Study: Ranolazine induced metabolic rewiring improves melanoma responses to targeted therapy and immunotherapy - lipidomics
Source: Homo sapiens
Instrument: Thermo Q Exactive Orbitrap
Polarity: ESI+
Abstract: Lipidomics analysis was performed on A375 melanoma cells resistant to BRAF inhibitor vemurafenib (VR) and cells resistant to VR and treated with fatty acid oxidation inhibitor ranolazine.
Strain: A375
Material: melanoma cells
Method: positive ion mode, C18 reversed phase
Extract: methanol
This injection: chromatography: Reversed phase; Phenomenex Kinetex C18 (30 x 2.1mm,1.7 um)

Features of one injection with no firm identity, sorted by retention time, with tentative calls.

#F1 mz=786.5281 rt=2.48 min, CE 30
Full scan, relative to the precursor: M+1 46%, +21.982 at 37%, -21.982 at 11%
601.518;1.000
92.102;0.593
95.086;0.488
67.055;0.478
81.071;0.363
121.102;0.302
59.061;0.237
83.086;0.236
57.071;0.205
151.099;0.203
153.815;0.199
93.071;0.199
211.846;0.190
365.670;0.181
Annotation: Ion formula C42H77NO10P+; adduct and structure open. Likely class: Glycerophospholipids. Confidence 1.00.
Annotated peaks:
  57.071 C4H9+
  67.055 C5H7+
  81.071 C6H9+
  83.086 C6H11+
  93.071 C7H9+
  95.086 C7H11+
  121.102 C9H13+
  151.099 C9H13NO+•

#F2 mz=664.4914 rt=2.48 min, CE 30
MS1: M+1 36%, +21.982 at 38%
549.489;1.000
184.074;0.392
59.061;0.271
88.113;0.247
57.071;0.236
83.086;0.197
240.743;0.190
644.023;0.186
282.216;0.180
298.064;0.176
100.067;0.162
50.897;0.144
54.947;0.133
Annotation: Tentative composition C35H71NO8P+. Likely class: Glycerophospholipids. Confidence 0.88.
Annotated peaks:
  57.071 C4H9+
  83.086 C6H11+
  184.074 C5H15NO4P+

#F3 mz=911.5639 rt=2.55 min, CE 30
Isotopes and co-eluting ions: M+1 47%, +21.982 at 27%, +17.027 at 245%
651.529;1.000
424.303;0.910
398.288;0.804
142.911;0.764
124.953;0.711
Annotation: A weak lead: PI 40:6, C49H83O13P, [M+H]+. Much of the strong signal is not assigned to this ion.

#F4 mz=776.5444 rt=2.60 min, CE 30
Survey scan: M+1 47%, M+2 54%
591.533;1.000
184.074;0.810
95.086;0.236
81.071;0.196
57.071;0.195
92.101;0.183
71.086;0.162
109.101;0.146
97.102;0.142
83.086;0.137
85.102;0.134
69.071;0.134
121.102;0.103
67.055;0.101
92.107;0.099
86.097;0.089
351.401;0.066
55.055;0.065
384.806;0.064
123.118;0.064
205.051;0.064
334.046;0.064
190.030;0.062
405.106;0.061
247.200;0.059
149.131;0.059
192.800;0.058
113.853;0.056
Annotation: Ion formula C41H79NO10P+; adduct and structure open. Likely class: Glycerophospholipids. Confidence 0.99.
Annotated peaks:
  55.055 C4H7+
  57.071 C4H9+
  67.055 C5H7+
  69.071 C5H9+
  71.086 C5H11+
  81.071 C6H9+
  83.086 C6H11+
  85.102 C6H13+
  86.097 C5H12N+
  95.086 C7H11+
  97.102 C7H13+
  109.101 C8H13+
  121.102 C9H13+
  123.118 C9H15+
  184.074 C5H15NO4P+
  205.051 C11H9O4+
  351.401 C25H51+

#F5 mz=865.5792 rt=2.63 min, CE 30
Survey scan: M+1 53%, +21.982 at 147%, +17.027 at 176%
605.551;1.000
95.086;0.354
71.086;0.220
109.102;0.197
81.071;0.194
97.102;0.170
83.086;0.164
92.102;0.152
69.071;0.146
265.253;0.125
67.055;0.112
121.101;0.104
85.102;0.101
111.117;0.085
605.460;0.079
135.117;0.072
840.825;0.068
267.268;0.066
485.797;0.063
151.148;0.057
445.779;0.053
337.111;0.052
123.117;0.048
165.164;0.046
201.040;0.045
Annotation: Ion formula C45H86O13P+; adduct and structure open. Likely class: Glycerophospholipids. Confidence 0.93.
Annotated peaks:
  67.055 C5H7+
  69.071 C5H9+
  71.086 C5H11+
  81.071 C6H9+
  83.086 C6H11+
  85.102 C6H13+
  95.086 C7H11+
  97.102 C7H13+
  109.102 C8H13+
  111.117 C8H15+
  121.101 C9H13+
  123.117 C9H15+
  135.117 C10H15+
  151.148 C11H19+
  165.164 C12H21+
  201.040 C8H9O6+
  265.253 C18H33O+
  605.460 C33H66O7P+

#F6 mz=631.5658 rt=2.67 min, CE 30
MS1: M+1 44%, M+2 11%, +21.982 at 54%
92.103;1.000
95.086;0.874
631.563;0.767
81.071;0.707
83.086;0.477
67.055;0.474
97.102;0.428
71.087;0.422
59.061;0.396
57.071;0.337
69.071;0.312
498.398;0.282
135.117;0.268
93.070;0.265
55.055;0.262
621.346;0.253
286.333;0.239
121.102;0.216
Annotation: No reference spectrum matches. No formula scored well. Low-mass fragments fit 135.117 C10H15+, 121.102 C9H13+, 97.102 C7H13+, 95.086 C7H11+, 93.070 C7H9+, 83.086 C6H11+, 81.071 C6H9+, 71.087 C5H11+, 69.071 C5H9+, 67.055 C5H7+, 59.061 C2H7N2+, 57.071 C4H9+, 55.055 C4H7+.

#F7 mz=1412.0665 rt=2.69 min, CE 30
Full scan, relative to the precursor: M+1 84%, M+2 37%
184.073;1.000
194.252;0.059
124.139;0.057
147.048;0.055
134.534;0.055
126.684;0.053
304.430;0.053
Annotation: Likely the lipid PC 30:0 (C38H76NO8P, [2M+H]+). Another ion of the same compound would help confirm this. Confidence 0.80.
Annotated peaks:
  184.073 C5H15NO4P+

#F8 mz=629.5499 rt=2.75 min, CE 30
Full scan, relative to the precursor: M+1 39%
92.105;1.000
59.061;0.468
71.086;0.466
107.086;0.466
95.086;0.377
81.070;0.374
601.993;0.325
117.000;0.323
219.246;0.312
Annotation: Tentative composition C41H73O4+. Much of the strong signal is not assigned to this ion.
